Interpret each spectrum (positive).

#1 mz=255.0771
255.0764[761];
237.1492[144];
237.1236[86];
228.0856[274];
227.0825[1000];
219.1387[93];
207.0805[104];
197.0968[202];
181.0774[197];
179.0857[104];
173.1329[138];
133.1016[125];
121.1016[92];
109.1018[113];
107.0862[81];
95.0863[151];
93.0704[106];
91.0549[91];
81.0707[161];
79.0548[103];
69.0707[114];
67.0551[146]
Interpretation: Likely formula C14H10N2O3 ([M+H]+, ion C14H11N2O3+). It comes off at 15.7 min.

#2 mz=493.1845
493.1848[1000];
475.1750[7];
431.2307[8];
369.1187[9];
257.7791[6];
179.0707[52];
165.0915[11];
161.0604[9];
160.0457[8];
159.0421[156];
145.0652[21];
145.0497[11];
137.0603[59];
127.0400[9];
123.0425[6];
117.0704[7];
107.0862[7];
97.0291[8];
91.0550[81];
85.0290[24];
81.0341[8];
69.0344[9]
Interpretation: Tentative formulas, best first: C26H30NaO8+, score 0.72. The first would be C26H30O8 as [M+Na]+. Assuming C26H30NaO8+: main product ions: 475.1750 C26H28NaO7+, 179.0707 C10H11O3+, 165.0915 C10H13O2+, 161.0604 C10H9O2+, 159.0421 C8H8NaO2+, 145.0652 C10H9O+, 145.0497 C6H9O4+, 137.0603 C8H9O2+, 127.0400 C6H7O3+, 123.0425 C5H8NaO2+, 117.0704 C9H9+, 107.0862 C8H11+, 97.0291 C5H5O2+, 91.0550 C7H7+, 85.0290 C4H5O2+, 81.0341 C5H5O+, 69.0344 C4H5O+. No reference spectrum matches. It comes off at 15.7 min.

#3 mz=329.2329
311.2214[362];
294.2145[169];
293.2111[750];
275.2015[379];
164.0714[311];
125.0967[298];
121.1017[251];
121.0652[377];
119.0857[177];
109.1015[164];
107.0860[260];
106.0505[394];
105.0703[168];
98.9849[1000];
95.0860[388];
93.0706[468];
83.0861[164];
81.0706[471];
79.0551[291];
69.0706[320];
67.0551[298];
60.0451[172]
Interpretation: Ion formula C18H33O5+; adduct and structure open. Confidence 0.98. It comes off at 15.8 min.
Annotated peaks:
  67.0551: C5H7+
  69.0706: C5H9+
  79.0551: C6H7+
  81.0706: C6H9+
  83.0861: C6H11+
  93.0706: C7H9+
  95.0860: C7H11+
  105.0703: C8H9+
  107.0860: C8H11+
  109.1015: C8H13+
  119.0857: C9H11+
  121.0652: C8H9O+
  121.1017: C9H13+
  125.0967: C8H13O+
  275.2015: C18H27O2+ (loss of 3 H2O)

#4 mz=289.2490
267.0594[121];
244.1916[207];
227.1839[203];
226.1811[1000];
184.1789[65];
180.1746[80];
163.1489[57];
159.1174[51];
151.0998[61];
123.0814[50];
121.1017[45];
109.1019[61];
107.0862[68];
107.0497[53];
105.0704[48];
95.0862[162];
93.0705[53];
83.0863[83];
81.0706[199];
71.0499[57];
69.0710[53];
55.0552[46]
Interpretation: Ion formula probably C15H33N2O3+. Confidence 0.50. It comes off at 15.8 min.
Annotated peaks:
  55.0552: C4H7+
  69.0710: C5H9+
  71.0499: C4H7O+
  81.0706: C6H9+
  83.0863: C6H11+
  93.0705: C7H9+ (loss of C8H24N2O3)
  95.0862: C7H11+ (loss of C8H22N2O3)
  105.0704: C8H9+ (loss of C7H24N2O3)
  107.0497: C7H7O+ (loss of C8H26N2O2)
  107.0862: C8H11+ (loss of C7H22N2O3)
  109.1019: C8H13+ (loss of C7H20N2O3)
  121.1017: C9H13+ (loss of C6H20N2O3)
  123.0814: C8H11O+ (loss of C7H22N2O2)
  163.1489: C12H19+ (loss of C3H14N2O3)
  226.1811: C13H24NO2+ (loss of C2H9NO)
  244.1916: C13H26NO3+ (loss of C2H7N)

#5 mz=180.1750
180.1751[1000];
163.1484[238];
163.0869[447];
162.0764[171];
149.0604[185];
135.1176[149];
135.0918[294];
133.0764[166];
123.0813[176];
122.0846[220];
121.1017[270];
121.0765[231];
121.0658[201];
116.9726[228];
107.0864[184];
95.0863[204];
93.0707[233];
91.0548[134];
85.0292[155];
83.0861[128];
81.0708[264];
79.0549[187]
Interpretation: Ion formula C12H22N+; adduct and structure open. Possibly formed in the source. It comes off at 15.8 min.

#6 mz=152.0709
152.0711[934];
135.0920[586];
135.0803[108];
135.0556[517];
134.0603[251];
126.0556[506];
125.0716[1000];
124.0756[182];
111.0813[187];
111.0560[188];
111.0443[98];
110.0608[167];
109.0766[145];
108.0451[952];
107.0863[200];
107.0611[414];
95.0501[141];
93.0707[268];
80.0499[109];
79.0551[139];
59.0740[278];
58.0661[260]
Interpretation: Ion formula C8H10NO2+; adduct and structure open. It comes off at 15.8 min.

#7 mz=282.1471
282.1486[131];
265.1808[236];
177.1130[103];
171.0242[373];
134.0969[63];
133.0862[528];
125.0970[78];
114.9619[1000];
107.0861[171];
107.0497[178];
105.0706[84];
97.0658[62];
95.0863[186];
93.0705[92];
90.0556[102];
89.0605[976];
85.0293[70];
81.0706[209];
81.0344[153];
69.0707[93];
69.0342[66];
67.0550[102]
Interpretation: By mass alone: 134.0969 C9H12N+, 133.0862 C6H13O3+, 125.0970 C8H13O+, 107.0861 C8H11+, 107.0497 C7H7O+, 105.0706 C8H9+, 95.0863 C7H11+, 93.0705 C7H9+, 90.0556 C3H8NO2+, 89.0605 C4H9O2+, 85.0293 C4H5O2+, 81.0706 C6H9+, 81.0344 C5H5O+, 69.0707 C5H9+, 69.0342 C4H5O+, 67.0550 C5H7+. Commonly read as 133.0862 (polyethylene glycol unit), 89.0605 (polyethylene glycol unit), though other structures fit. Formula: undetermined. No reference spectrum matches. It comes off at 15.8 min.

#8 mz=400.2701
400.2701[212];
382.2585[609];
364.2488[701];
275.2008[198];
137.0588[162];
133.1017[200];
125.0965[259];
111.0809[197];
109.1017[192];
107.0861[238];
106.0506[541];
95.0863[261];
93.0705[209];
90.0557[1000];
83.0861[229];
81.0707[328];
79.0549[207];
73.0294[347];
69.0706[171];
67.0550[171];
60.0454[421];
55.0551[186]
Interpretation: Likely formula C21H37NO6 ([M+H]+, ion C21H38NO6+). Confidence 0.88. It comes off at 15.8 min.
Annotated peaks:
  55.0551: C4H7+
  60.0454: C2H6NO+
  67.0550: C5H7+
  69.0706: C5H9+
  73.0294: C3H5O2+
  79.0549: C6H7+
  81.0707: C6H9+
  83.0861: C6H11+
  90.0557: C3H8NO2+
  93.0705: C7H9+
  95.0863: C7H11+
  106.0506: C3H8NO3+
  107.0861: C8H11+
  109.1017: C8H13+
  111.0809: C7H11O+
  125.0965: C8H13O+
  133.1017: C10H13+
  400.2701: precursor

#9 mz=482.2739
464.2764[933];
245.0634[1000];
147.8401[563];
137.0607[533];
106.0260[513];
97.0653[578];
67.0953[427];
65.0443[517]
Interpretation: Ion formula probably C23H41NNaO8+. This ion alone may not settle the call. It comes off at 15.8 min.

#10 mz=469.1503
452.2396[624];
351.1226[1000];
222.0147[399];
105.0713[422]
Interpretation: Ion formula probably C25H25O9+. This scan alone may not settle the call. It comes off at 15.8 min.

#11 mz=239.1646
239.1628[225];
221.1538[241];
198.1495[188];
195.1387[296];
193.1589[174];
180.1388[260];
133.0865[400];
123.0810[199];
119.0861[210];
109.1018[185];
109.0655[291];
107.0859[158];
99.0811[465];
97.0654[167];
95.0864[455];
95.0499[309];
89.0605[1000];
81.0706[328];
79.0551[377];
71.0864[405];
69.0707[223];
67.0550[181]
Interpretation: Likely the lipid FA 14:3;O (C14H22O3, [M+H]+). Confidence 0.71. It comes off at 15.8 min.
Annotated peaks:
  67.0550: C5H7+ (loss of C9H16O3)
  69.0707: C5H9+ (loss of C9H14O3)
  71.0864: C5H11+ (loss of C9H12O3)
  79.0551: C6H7+ (loss of C8H16O3)
  81.0706: C6H9+ (loss of C8H14O3)
  95.0499: C6H7O+ (loss of C8H16O2)
  95.0864: C7H11+ (loss of C7H12O3)
  97.0654: C6H9O+ (loss of C8H14O2)
  99.0811: C6H11O+ (loss of C8H12O2)
  107.0859: C8H11+ (loss of C6H12O3)
  109.0655: C7H9O+ (loss of C7H14O2)
  109.1018: C8H13+ (loss of C6H10O3)
  119.0861: C9H11+ (loss of C5H12O3)
  123.0810: C8H11O+ (loss of C6H12O2)
  193.1589: C13H21O+ (loss of CH2O2)
  195.1387: C12H19O2+ (loss of C2H4O)
  221.1538: C14H21O2+ (loss of H2O)
  239.1628: precursor

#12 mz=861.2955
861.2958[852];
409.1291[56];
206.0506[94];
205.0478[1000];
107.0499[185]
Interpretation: Ion formula probably C43H50NaO17+. Confidence 0.65. It comes off at 15.8 min.
Structure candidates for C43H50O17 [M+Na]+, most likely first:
  COc1cc(C(O)C(CO)Oc2c(OC)cc(C(O)C(CO)Oc3c(OC)cc(C4Oc5c(OC)cc(C=CC=O)cc5C4CO)cc3OC)cc2OC)cc(OC)c1O (in silico): 13%
  other: 87%
Annotated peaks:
  107.0499: C7H7O+
  205.0478: C9H10NaO4+
  409.1291: C21H22NaO7+
  861.2958: precursor

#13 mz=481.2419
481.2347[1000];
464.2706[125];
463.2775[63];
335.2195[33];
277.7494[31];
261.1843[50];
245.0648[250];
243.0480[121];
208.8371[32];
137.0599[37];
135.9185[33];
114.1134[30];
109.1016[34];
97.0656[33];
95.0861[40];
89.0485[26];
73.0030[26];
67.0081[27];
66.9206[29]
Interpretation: By mass alone: 109.1016 C8H13+, 97.0656 C6H9O+, 95.0861 C7H11+. Formula: undetermined. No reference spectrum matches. It comes off at 15.8 min.

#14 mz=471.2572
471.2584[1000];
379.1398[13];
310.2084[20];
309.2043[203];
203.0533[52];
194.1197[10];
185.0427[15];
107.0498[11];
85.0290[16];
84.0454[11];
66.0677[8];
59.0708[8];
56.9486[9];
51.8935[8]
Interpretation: Likely formula C22H40O9 ([M+Na]+, ion C22H40NaO9+). It comes off at 15.8 min.

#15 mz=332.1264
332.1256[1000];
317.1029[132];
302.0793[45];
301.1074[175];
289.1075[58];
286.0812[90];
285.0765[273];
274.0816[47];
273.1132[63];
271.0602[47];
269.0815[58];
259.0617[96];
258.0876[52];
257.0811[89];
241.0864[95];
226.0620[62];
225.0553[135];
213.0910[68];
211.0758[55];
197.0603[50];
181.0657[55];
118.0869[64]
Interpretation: By mass alone: 118.0869 C5H12NO2+. Formula: undetermined. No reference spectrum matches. It comes off at 15.8 min.

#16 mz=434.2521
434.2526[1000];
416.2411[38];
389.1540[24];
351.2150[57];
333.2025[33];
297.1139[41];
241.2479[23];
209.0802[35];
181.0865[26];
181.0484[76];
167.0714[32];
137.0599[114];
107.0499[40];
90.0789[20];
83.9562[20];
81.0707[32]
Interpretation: Ion formula probably C22H37NNaO6+. Confidence 0.64. It comes off at 15.9 min.
Annotated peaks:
  81.0707: C6H9+
  107.0499: C7H7O+
  137.0599: C8H9O2+
  167.0714: C9H11O3+
  181.0484: C7H10NaO4+
  181.0865: C10H13O3+
  209.0802: C9H14NaO4+
  434.2526: precursor

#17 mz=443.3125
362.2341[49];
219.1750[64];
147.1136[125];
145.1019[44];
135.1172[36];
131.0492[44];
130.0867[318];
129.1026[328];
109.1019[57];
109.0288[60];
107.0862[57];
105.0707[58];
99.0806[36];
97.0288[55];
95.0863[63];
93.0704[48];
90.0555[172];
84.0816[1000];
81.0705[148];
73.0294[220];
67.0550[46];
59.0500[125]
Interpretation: Ion formula probably C23H43N2O6+. Confidence 0.58. It comes off at 15.9 min.
Annotated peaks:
  59.0500: C3H7O+
  67.0550: C5H7+
  73.0294: C3H5O2+
  81.0705: C6H9+
  84.0816: C5H10N+
  90.0555: C3H8NO2+
  93.0704: C7H9+
  95.0863: C7H11+
  97.0288: C5H5O2+
  105.0707: C8H9+
  107.0862: C8H11+
  109.0288: C6H5O2+
  109.1019: C8H13+
  129.1026: C6H13N2O+
  130.0867: C6H12NO2+
  131.0492: C9H7O+
  145.1019: C11H13+
  147.1136: C6H15N2O2+
  219.1750: C15H23O+
  362.2341: C21H32NO4+ (loss of C2H11NO2)

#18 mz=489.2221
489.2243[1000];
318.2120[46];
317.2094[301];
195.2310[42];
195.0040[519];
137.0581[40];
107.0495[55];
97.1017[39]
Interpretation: By mass alone: 107.0495 C7H7O+, 97.1017 C7H13+. Formula: undetermined. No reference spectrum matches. It comes off at 15.9 min.

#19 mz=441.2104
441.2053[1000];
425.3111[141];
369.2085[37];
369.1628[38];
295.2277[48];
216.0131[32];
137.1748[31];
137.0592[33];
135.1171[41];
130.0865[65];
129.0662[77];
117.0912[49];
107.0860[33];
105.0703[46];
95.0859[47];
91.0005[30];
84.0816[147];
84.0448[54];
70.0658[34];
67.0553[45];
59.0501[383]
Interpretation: By mass alone: 130.0865 C6H12NO2+, 129.0662 C5H9N2O2+, 117.0912 C6H13O2+, 107.0860 C8H11+, 105.0703 C8H9+, 95.0859 C7H11+, 84.0816 C5H10N+, 84.0448 C4H6NO+, 70.0658 C4H8N+. Commonly read as 84.0816 (lysine or pipecolate immonium), though other structures fit. Formula: undetermined. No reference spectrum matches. It comes off at 15.9 min.

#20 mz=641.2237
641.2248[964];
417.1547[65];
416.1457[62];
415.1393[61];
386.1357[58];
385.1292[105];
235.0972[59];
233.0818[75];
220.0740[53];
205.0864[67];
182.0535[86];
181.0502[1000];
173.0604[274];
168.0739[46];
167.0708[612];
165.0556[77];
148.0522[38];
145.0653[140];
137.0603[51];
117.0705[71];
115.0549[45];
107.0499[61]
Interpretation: Likely formula C33H36O13 ([M+H]+, ion C33H37O13+). Likely class: Furanoid lignans. Confidence 0.77. It comes off at 15.9 min.
Annotated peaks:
  107.0499: C7H7O+
  115.0549: C9H7+
  117.0705: C9H9+
  137.0603: C8H9O2+
  145.0653: C10H9O+
  165.0556: C9H9O3+
  167.0708: C9H11O3+
  173.0604: C11H9O2+
  181.0502: C9H9O4+
  205.0864: C12H13O3+
  233.0818: C13H13O4+
  235.0972: C13H15O4+
  385.1292: C21H21O7+
  641.2248: precursor

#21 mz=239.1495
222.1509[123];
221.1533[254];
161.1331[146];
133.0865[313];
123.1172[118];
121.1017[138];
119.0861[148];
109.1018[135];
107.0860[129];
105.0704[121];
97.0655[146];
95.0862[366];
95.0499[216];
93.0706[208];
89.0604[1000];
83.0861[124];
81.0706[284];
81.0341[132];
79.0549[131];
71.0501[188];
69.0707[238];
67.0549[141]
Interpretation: Ion formula probably C10H23O6+. Confidence 0.84. It comes off at 15.9 min.
Annotated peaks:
  67.0549: C5H7+ (loss of C5H16O6)
  69.0707: C5H9+ (loss of C5H14O6)
  71.0501: C4H7O+ (loss of C6H16O5)
  79.0549: C6H7+ (loss of C4H16O6)
  81.0341: C5H5O+ (loss of C5H18O5)
  81.0706: C6H9+ (loss of C4H14O6)
  83.0861: C6H11+ (loss of C4H12O6)
  89.0604: C4H9O2+ (loss of C6H14O4)
  93.0706: C7H9+ (loss of C3H14O6)
  95.0499: C6H7O+ (loss of C4H16O5)
  95.0862: C7H11+ (loss of C3H12O6)
  97.0655: C6H9O+ (loss of C4H14O5)
  105.0704: C8H9+ (loss of C2H14O6)
  107.0860: C8H11+ (loss of C2H12O6)
  109.1018: C8H13+ (loss of C2H10O6)
  119.0861: C9H11+ (loss of CH12O6)
  121.1017: C9H13+ (loss of CH10O6)
  123.1172: C9H15+ (loss of CH8O6)
  133.0865: C6H13O3+ (loss of C4H10O3)

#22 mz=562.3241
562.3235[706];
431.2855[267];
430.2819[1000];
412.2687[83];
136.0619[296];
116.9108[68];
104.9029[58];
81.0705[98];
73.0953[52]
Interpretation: Precursor loses C5H8O4 to 430.2819. By mass alone: 81.0705 C6H9+. Formula: undetermined. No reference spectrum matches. It comes off at 15.9 min.

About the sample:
Organism: Cyrtopodium glutiniferum
MS platform: Q Exactive Plus
Preparation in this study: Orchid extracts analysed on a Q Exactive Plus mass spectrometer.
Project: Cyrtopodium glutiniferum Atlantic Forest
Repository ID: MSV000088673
